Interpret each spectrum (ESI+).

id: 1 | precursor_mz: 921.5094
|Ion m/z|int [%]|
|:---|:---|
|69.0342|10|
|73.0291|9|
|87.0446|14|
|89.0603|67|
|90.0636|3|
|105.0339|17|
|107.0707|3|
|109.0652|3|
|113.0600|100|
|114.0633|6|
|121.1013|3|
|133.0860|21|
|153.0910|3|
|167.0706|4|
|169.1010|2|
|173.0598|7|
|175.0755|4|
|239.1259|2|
Low-mass fragments fit 89.0603 C4H9O2+, 87.0446 C4H7O2+, 73.0291 C3H5O2+. Possible markers: 89.0603 (polyethylene glycol unit). RT = 949 s

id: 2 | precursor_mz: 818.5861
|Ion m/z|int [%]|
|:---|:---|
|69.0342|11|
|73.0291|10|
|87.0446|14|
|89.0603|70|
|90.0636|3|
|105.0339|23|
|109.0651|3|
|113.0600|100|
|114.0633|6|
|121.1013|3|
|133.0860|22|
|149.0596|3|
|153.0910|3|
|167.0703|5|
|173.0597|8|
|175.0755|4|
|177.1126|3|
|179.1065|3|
Low-mass fragments fit 89.0603 C4H9O2+, 87.0446 C4H7O2+, 73.0291 C3H5O2+. Possible markers: 89.0603 (polyethylene glycol unit). RT = 949 s

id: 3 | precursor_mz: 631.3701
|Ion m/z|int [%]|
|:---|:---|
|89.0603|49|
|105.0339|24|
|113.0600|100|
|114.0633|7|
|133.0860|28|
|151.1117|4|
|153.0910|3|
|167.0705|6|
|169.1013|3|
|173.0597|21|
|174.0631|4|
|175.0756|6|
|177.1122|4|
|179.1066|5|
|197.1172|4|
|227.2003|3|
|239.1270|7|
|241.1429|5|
Ranked ion formulas (unconfirmed): C32H55O12+ (score 0.39, explains 90%). Low-mass fragments fit 89.0603 C4H9O2+. Possible markers: 89.0603 (polyethylene glycol unit). RT = 949 s

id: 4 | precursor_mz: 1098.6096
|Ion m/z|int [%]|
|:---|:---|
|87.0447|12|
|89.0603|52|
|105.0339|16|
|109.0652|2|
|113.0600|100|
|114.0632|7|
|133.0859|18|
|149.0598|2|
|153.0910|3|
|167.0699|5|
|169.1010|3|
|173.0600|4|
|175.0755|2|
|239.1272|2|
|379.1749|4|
Low-mass fragments fit 89.0603 C4H9O2+, 87.0447 C4H7O2+. Possible markers: 89.0603 (polyethylene glycol unit). RT = 950 s

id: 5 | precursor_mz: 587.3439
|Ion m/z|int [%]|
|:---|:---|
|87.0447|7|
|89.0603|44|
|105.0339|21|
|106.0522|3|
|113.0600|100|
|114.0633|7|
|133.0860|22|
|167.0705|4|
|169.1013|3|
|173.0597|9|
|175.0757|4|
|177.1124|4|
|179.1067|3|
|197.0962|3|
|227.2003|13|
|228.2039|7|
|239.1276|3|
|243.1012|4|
Ranked ion formulas (unconfirmed): C30H51O11+ (score 0.29, explains 88%). Low-mass fragments fit 89.0603 C4H9O2+, 87.0447 C4H7O2+. Possible markers: 89.0603 (polyethylene glycol unit). RT = 950 s

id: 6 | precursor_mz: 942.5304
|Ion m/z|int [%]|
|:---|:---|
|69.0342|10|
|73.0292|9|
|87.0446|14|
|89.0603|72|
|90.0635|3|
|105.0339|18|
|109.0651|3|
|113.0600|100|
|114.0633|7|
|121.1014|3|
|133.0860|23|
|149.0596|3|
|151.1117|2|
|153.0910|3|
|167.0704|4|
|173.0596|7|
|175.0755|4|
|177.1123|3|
Low-mass fragments fit 89.0603 C4H9O2+, 87.0446 C4H7O2+, 73.0292 C3H5O2+. Possible markers: 89.0603 (polyethylene glycol unit). RT = 950 s

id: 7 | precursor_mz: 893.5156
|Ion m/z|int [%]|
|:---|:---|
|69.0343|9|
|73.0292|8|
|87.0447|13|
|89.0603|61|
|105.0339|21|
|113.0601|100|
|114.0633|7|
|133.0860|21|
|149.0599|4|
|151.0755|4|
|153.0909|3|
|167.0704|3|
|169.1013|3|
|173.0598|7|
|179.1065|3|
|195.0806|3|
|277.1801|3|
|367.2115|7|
Low-mass fragments fit 89.0603 C4H9O2+, 87.0447 C4H7O2+, 73.0292 C3H5O2+. Possible markers: 89.0603 (polyethylene glycol unit). RT = 951 s

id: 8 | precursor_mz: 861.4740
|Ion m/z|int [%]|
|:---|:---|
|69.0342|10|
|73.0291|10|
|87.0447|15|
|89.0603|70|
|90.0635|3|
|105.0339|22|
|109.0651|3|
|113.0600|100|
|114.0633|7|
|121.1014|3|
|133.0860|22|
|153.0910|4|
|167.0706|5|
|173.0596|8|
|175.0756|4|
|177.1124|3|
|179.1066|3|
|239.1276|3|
Low-mass fragments fit 89.0603 C4H9O2+, 87.0447 C4H7O2+, 73.0291 C3H5O2+. Possible markers: 89.0603 (polyethylene glycol unit). RT = 952 s

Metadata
Species: Theonella swinhoei
Acquired on: Q Exactive
Strain: yellow chemotype
Data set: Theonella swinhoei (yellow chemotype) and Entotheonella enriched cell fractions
